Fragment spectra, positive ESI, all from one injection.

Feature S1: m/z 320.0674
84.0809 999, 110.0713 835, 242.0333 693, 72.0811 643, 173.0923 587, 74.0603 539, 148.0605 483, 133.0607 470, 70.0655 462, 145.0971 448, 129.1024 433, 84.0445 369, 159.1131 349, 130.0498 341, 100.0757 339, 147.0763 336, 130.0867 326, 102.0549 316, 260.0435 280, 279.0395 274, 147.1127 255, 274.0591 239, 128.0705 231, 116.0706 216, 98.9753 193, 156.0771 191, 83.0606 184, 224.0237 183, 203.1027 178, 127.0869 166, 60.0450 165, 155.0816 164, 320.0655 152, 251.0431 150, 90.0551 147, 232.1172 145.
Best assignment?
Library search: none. Formula: undetermined. By mass alone: 147.0763 C5H11N2O3+, 145.0971 C6H13N2O2+, 130.0498 C5H8NO3+, 127.0869 C6H11N2O+, 116.0706 C5H10NO2+, 102.0549 C4H8NO2+, 90.0551 C3H8NO2+, 84.0809 C5H10N+, 84.0445 C4H6NO+, 83.0606 C4H7N2+, 74.0603 C3H8NO+, 72.0811 C4H10N+, 70.0655 C4H8N+, 60.0450 C2H6NO+. Possible markers: 84.0809 (lysine or pipecolate immonium), 84.0445 (glutamate or glutamine fragment), 70.0655 (proline immonium). It comes off at 20 s.

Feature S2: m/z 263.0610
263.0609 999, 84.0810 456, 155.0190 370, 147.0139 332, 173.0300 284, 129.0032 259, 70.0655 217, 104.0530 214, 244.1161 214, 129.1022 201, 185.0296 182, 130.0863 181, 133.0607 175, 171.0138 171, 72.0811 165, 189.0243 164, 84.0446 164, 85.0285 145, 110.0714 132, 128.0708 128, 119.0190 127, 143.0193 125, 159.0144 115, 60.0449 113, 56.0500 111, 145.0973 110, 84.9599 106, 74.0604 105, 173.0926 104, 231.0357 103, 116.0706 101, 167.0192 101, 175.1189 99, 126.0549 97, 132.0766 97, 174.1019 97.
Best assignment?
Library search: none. Formula: undetermined. Losses from the precursor: CH4O to 231.0357. By mass alone: 84.0446 C4H6NO+, 70.0655 C4H8N+, 60.0449 C2H6NO+, 56.0500 C3H6N+. Possible markers: 84.0446 (glutamate or glutamine fragment), 70.0655 (proline immonium). It comes off at 19 s.

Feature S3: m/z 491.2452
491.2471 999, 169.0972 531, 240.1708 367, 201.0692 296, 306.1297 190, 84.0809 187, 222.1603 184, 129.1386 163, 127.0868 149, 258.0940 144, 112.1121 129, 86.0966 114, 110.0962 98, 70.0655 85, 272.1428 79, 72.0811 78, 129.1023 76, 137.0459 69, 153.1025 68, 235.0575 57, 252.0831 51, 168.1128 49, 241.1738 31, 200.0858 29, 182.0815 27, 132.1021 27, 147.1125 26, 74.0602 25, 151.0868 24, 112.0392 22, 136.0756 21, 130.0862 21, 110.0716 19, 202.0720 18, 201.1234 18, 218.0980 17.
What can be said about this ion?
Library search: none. Formula: undetermined. By mass alone: 168.1128 C8H14N3O+, 153.1025 C8H13N2O+, 129.1386 C7H17N2+, 112.1121 C7H14N+, 110.0962 C7H12N+, 86.0966 C5H12N+, 84.0809 C5H10N+, 72.0811 C4H10N+, 70.0655 C4H8N+. Possible markers: 86.0966 (leucine or isoleucine immonium), 84.0809 (lysine or pipecolate immonium), 70.0655 (proline immonium). It comes off at 24 s.

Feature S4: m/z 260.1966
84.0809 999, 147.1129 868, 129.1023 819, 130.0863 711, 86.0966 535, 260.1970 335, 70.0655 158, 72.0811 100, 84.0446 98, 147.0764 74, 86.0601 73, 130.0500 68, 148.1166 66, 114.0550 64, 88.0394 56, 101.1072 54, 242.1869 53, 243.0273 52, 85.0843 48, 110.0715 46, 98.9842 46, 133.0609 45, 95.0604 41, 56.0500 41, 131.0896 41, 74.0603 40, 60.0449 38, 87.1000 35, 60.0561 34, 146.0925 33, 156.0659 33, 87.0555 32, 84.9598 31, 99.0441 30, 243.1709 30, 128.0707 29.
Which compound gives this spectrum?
C12H26N3O3+; most likely C12H25N3O3 as [M+H]+. No structure assigned. Likely class: Carboxylic acids and derivatives. It comes off at 20 s.
Assigned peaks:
  56.0500 = C3H6N+
  70.0655 = C4H8N+
  72.0811 = C4H10N+
  84.0446 = C4H6NO+
  84.0809 = C5H10N+
  86.0601 = C4H8NO+
  86.0966 = C5H12N+
  88.0394 = C3H6NO2+
  95.0604 = C5H7N2+
  101.1072 = C5H13N2+
  110.0715 = C5H8N3+
  114.0550 = C5H8NO2+
  129.1023 = C6H13N2O+
  130.0500 = C5H8NO3+
  130.0863 = C6H12NO2+
  133.0609 = C4H9N2O3+
  147.0764 = C5H11N2O3+
  147.1129 = C6H15N2O2+
  242.1869 = C12H24N3O2+
  260.1970 = C12H26N3O3+ precursor
Ranked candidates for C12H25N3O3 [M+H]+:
  isoleucyl-lysine, CCC(C)C(N)C(=O)NC(CCCCN)C(=O)O, p=0.20
  leucyllysine, CC(C)CC(N)C(=O)NC(CCCCN)C(=O)O, p=0.12
  not listed, p=0.68

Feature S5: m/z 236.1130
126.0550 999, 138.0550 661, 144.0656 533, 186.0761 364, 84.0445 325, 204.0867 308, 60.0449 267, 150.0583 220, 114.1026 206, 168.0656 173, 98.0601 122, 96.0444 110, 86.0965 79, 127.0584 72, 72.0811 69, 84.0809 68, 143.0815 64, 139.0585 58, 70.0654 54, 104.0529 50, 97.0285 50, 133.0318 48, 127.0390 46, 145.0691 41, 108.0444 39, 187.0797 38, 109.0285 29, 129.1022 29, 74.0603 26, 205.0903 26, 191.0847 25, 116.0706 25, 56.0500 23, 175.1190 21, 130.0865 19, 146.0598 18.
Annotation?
Likely Methyl 2-acetamido-2-deoxy-glucopyranoside, COC1OC(CO)C(O)C(O)C1NC(C)=O or a close isomer (C9H17NO6, [M+H]+). Likely class: Organooxygen compounds. It comes off at 23 s.
Assigned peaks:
  60.0449 = C2H6NO+
  70.0654 = C4H8N+
  72.0811 = C4H10N+
  84.0445 = C4H6NO+
  84.0809 = C5H10N+
  86.0965 = C5H12N+
  96.0444 = C5H6NO+
  97.0285 = C5H5O2+
  98.0601 = C5H8NO+
  126.0550 = C6H8NO2+
  127.0390 = C6H7O3+
  138.0550 = C7H8NO2+
  144.0656 = C6H10NO3+
  168.0656 = C8H10NO3+
  186.0761 = C8H12NO4+
  204.0867 = C8H14NO5+
Ranked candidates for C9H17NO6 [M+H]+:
  Methyl 2-acetamido-2-deoxy-glucopyranoside, COC1OC(CO)C(O)C(O)C1NC(C)=O, p=0.29
  COC1OC(CO)C(O)C(NC(C)=O)C1O, p=0.04
  COC1OC(C(O)CO)C(O)C1NC(C)=O, p=0.03
  not listed, p=0.64

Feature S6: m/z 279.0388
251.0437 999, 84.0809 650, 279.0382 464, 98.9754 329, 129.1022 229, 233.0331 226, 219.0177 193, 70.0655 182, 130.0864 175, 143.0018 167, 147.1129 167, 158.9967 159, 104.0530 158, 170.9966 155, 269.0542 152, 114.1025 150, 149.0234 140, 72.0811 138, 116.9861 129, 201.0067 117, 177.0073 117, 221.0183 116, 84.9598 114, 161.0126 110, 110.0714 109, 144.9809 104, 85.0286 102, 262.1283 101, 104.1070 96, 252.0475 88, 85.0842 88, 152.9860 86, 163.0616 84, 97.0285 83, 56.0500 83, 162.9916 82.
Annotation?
Likely metal adduct ion. It comes off at 19 s.

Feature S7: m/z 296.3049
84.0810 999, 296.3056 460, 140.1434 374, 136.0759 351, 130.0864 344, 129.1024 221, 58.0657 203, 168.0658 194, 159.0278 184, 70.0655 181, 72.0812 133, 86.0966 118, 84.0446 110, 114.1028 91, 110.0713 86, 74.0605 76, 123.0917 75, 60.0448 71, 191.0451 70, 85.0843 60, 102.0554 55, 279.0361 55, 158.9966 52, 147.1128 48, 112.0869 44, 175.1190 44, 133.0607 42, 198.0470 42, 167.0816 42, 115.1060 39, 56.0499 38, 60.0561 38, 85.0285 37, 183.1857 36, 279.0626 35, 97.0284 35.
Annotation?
C18H38N3+; most likely C18H37N3 as [M+H]+. No structure assigned. This scan alone may not settle the call. It comes off at 21 s.
Assigned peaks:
  58.0657 = C3H8N+
  70.0655 = C4H8N+
  72.0812 = C4H10N+
  84.0810 = C5H10N+
  86.0966 = C5H12N+
  112.0869 = C5H10N3+
  114.1028 = C5H12N3+
  123.0917 = C7H11N2+
  140.1434 = C9H18N+
  296.3056 = C18H38N3+ precursor
Ranked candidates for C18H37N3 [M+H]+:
  CC1(C)CC(NC2CC(C)(C)NC(C)(C)C2)CC(C)(C)N1, p=0.33
  not listed, p=0.67

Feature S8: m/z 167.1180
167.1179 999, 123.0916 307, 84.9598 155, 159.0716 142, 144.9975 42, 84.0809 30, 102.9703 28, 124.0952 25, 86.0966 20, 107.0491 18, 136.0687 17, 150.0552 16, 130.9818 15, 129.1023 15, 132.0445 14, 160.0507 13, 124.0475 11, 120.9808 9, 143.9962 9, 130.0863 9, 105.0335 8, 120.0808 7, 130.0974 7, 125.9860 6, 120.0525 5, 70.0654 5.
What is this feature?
Ion formula probably C9H15N2O+. It comes off at 24 s.

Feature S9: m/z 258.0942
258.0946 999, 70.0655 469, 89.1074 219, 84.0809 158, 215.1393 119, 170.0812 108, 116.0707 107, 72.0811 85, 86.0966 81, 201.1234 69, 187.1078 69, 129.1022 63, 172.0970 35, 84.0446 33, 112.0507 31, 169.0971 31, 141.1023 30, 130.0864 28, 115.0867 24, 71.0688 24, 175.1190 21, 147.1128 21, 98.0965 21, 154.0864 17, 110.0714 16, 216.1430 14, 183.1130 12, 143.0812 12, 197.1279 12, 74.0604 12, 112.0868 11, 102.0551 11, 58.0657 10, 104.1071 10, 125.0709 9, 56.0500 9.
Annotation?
Tentatively Methyl 2-acetamido-2-deoxy-glucopyranoside, COC1OC(CO)C(O)C(O)C1NC(C)=O or a related isomer (C9H17NO6, [M+Na]+). Another ion of the same compound would help confirm this. It comes off at 22 s.
Assigned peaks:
  70.0655 = C4H8N+
  72.0811 = C4H10N+
  84.0446 = C4H6NO+
  84.0809 = C5H10N+
  86.0966 = C5H12N+
  98.0965 = C6H12N+
  116.0707 = C5H10NO2+
  130.0864 = C6H12NO2+
  170.0812 = C8H12NO3+
  172.0970 = C8H14NO3+
  258.0946 = C9H17NNaO6+ precursor

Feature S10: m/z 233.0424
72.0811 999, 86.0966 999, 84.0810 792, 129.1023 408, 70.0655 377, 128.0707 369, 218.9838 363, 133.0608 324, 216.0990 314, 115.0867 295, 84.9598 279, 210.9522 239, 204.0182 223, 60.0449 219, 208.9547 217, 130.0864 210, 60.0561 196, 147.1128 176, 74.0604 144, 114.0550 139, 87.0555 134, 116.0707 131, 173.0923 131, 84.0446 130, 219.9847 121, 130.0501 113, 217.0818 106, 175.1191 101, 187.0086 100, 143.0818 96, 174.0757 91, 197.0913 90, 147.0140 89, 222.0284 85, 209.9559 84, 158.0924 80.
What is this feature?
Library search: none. Formula: undetermined. By mass alone: 130.0501 C5H8NO3+, 116.0707 C5H10NO2+, 114.0550 C5H8NO2+, 87.0555 C3H7N2O+, 84.0810 C5H10N+, 84.0446 C4H6NO+, 74.0604 C3H8NO+, 72.0811 C4H10N+, 70.0655 C4H8N+, 60.0449 C2H6NO+. Possible markers: 84.0810 (lysine or pipecolate immonium), 70.0655 (proline immonium). It comes off at 18 s.

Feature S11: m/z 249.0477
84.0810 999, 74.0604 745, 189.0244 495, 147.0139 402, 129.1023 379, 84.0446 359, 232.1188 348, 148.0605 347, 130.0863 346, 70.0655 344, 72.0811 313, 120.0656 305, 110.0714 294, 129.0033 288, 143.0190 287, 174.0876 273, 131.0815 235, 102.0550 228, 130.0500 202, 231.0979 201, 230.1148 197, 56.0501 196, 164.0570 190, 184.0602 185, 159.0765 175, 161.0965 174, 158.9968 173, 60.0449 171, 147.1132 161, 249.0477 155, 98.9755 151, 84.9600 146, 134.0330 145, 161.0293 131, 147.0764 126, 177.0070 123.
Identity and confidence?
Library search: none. Formula: undetermined. By mass alone: 130.0500 C5H8NO3+, 102.0550 C4H8NO2+, 84.0446 C4H6NO+, 74.0604 C3H8NO+, 70.0655 C4H8N+, 60.0449 C2H6NO+, 56.0501 C3H6N+. Possible markers: 84.0446 (glutamate or glutamine fragment), 70.0655 (proline immonium). It comes off at 20 s.

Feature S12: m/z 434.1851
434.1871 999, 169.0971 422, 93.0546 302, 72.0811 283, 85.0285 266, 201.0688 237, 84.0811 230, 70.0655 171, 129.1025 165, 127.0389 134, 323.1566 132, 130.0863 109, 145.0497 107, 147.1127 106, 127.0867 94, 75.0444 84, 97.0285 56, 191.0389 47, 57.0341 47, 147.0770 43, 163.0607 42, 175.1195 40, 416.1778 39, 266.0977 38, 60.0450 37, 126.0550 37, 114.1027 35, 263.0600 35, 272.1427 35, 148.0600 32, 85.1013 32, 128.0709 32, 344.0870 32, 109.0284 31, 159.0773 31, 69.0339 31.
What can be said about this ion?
Ion formula probably C15H32NO13+. This scan alone may not settle the call. It comes off at 19 s.
Assigned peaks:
  57.0341 = C3H5O+
  69.0339 = C4H5O+
  75.0444 = C3H7O2+
  85.0285 = C4H5O2+
  85.1013 = C6H13+
  93.0546 = C3H9O3+
  97.0285 = C5H5O2+
  109.0284 = C6H5O2+
  127.0389 = C6H7O3+
  145.0497 = C6H9O4+
  163.0607 = C6H11O5+
  263.0600 = C6H15O11+
  416.1778 = C15H30NO12+
  434.1871 = C15H32NO13+ precursor

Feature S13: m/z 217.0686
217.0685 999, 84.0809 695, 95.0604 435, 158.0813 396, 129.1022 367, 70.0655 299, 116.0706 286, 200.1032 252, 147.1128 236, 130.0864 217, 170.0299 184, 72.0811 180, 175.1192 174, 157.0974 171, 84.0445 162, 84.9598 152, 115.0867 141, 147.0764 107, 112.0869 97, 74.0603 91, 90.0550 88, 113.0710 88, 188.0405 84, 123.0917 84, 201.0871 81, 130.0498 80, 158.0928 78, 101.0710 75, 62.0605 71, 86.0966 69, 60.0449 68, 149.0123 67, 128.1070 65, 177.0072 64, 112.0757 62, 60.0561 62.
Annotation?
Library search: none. Formula: undetermined. By mass alone: 147.0764 C5H11N2O3+, 113.0710 C5H9N2O+, 101.0710 C4H9N2O+, 95.0604 C5H7N2+, 84.0445 C4H6NO+, 74.0603 C3H8NO+, 70.0655 C4H8N+, 62.0605 C2H8NO+, 60.0449 C2H6NO+. Possible markers: 84.0445 (glutamate or glutamine fragment), 70.0655 (proline immonium). It comes off at 19 s.

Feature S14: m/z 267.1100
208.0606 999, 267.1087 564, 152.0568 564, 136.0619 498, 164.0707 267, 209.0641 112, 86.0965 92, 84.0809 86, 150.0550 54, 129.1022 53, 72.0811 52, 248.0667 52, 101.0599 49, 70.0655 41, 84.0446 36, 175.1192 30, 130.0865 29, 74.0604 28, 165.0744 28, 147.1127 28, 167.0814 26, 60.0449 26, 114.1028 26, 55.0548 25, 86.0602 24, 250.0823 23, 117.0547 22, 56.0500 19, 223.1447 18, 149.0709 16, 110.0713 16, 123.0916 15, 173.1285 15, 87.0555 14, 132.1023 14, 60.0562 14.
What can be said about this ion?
Ion formula probably C11H15N4O4+. This spectrum alone may not be enough to confirm it. It comes off at 25 s.
Assigned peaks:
  70.0655 = C4H8N+
  72.0811 = C4H10N+
  84.0809 = C5H10N+
  86.0965 = C5H12N+
  101.0599 = C5H9O2+
  150.0550 = C8H8NO2+
  164.0707 = C9H10NO2+
  208.0606 = C10H10NO4+
  267.1087 = C11H15N4O4+ precursor
Ranked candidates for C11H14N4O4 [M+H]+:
  O=C1CCC(C(=O)NC(Cc2cnc[nH]2)C(=O)O)N1, p=0.34
  not listed, p=0.66

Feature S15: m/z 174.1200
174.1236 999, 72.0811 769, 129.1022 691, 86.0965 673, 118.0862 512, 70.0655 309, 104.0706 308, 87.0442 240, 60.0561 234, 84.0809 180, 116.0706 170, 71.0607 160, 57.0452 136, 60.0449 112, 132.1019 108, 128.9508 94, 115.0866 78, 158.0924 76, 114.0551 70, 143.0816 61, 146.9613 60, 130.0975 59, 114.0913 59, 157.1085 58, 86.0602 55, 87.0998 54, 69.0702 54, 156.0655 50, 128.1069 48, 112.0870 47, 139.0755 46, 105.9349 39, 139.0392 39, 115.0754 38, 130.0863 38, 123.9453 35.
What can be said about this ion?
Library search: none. Formula: undetermined. It comes off at 24 s.

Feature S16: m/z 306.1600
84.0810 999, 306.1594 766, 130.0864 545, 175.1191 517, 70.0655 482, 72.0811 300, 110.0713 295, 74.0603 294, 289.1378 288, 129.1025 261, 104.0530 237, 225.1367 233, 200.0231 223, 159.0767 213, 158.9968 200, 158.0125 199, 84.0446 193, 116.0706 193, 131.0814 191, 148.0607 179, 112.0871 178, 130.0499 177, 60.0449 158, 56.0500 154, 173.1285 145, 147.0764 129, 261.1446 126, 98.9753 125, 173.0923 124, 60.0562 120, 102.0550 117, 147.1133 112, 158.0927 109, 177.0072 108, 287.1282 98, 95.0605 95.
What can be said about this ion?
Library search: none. Formula: undetermined. By mass alone: 147.0764 C5H11N2O3+, 131.0814 C5H11N2O2+, 102.0550 C4H8NO2+, 95.0605 C5H7N2+, 84.0810 C5H10N+, 84.0446 C4H6NO+, 74.0603 C3H8NO+, 72.0811 C4H10N+, 70.0655 C4H8N+, 60.0449 C2H6NO+, 56.0500 C3H6N+. Possible markers: 84.0810 (lysine or pipecolate immonium), 84.0446 (glutamate or glutamine fragment), 70.0655 (proline immonium). It comes off at 19 s.

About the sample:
Organism or sample type: Rattus norvegicus
Mass spectrometer: Q Exactive
This injection: material: feces
Dataset: ONR RatStudy
MassIVE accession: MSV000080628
